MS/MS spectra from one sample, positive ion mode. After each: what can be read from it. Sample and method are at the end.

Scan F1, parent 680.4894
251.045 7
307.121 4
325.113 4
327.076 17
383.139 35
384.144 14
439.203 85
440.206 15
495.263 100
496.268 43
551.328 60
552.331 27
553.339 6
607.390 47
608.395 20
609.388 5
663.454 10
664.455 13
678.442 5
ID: [M+NH4]+ of C42H63O4P, probably Tris(2,4-di-tert-butylphenyl)phosphate, CC(C)(C)c1ccc(OP(=O)(Oc2ccc(C(C)(C)C)cc2C(C)(C)C)Oc2ccc(C(C)(C)C)cc2C(C)(C)C)c(C(C)(C)C)c1. Class: Organic phosphoric acids and derivatives. Retention 9.0 min.
Assigned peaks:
- 663.454: C42H64O4P+ loss of NH3
- 607.390: C38H56O4P+ loss of C4H11N
- 553.339: C34H50O4P+
- 551.328: C34H48O4P+
- 495.263: C30H40O4P+
- 439.203: C26H32O4P+
- 383.139: C22H24O4P+
Possible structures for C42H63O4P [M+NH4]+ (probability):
- Tris(2,4-di-tert-butylphenyl)phosphate, CC(C)(C)c1ccc(OP(=O)(Oc2ccc(C(C)(C)C)cc2C(C)(C)C)Oc2ccc(C(C)(C)C)cc2C(C)(C)C)c(C(C)(C)C)c1 (84%)
- not listed (16%)

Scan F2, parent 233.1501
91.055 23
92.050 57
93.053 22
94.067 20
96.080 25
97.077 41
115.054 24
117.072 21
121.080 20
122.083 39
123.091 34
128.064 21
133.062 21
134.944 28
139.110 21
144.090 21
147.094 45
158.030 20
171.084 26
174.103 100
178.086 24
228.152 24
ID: Tentative composition C9H18N6Na+. Another ion of the same compound would help confirm this. Some main peaks are unassigned, so the spectrum may be mixed. Retention 3.8 min.

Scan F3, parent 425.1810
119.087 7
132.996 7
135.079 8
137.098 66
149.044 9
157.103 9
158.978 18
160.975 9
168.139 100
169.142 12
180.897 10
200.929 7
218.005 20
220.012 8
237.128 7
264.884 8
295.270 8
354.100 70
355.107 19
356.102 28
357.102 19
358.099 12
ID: [M+H]+ of C22H30Cl2N2O2; best candidate, uncertain: Spiradoline, CN(C(=O)Cc1ccc(Cl)c(Cl)c1)C1CCC2(CCCO2)CC1N1CCCC1. Retention 4.1 min.
Assigned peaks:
- 354.100: C18H22Cl2NO2+ loss of C4H9N
- 168.139: C10H18NO+
- 135.079: C9H11O+
Possible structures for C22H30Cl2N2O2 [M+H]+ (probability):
- Spiradoline, CN(C(=O)Cc1ccc(Cl)c(Cl)c1)C1CCC2(CCCO2)CC1N1CCCC1 (56%)
- not listed (44%)

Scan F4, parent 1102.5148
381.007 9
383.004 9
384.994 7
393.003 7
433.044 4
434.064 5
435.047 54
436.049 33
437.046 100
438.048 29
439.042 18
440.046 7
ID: Tentative composition C52H80NO24+. Retention 7.2 min.
Assigned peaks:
- 436.049: C18H14NO12+
- 381.007: C15H9O12+

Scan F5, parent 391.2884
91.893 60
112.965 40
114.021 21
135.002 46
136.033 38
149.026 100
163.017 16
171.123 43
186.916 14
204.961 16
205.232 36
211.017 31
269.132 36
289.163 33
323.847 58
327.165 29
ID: Tentative composition C24H39O4+. A better scan would help confirm this. Some main peaks are unassigned, so the spectrum may be mixed. Retention 2.3 min.

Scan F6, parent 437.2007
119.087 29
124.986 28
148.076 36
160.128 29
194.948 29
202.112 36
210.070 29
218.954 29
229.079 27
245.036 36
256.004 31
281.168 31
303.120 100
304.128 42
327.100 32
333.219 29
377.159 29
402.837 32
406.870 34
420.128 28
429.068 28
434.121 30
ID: Tentative composition C24H31ClN2NaO2+. Another ion of the same compound would help confirm this. Retention 5.2 min.

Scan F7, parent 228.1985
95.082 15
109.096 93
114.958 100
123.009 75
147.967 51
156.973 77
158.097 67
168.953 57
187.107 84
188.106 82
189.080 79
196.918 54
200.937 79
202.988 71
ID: Tentative composition C13H26NO2+. A better scan would help confirm this. Some main peaks are unassigned, so the spectrum may be mixed. Retention 4.5 min.

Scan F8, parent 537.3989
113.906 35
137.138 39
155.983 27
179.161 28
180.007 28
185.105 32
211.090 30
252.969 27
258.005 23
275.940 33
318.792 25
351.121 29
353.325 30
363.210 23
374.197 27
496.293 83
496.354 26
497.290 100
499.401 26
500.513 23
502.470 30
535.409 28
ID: Tentative composition C30H58NaO4S+. Another ion of the same compound would help confirm this. Some main peaks are unassigned, so the spectrum may be mixed. Retention 7.3 min.

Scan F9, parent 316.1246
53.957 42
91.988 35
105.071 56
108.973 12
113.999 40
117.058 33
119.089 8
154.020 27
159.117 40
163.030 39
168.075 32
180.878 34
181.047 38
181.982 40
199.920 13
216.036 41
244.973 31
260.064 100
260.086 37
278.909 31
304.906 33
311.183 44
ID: Tentative composition C17H19ClN3O+. A better scan would help confirm this. Some main peaks are unassigned, so the spectrum may be mixed. Retention 2.7 min.

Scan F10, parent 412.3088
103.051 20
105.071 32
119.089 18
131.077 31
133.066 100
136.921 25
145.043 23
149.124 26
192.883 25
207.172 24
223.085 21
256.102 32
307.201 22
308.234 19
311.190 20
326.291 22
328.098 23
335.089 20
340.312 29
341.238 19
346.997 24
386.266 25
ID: Tentative composition C23H42NO5+. A better scan would help confirm this. Some main peaks are unassigned, so the spectrum may be mixed. Retention 5.6 min.

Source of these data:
Acquired on: maXis
Extract: methanol
Run type: standard
Dose: 10 µM
Data set: NIH Pharmacologically Active Library
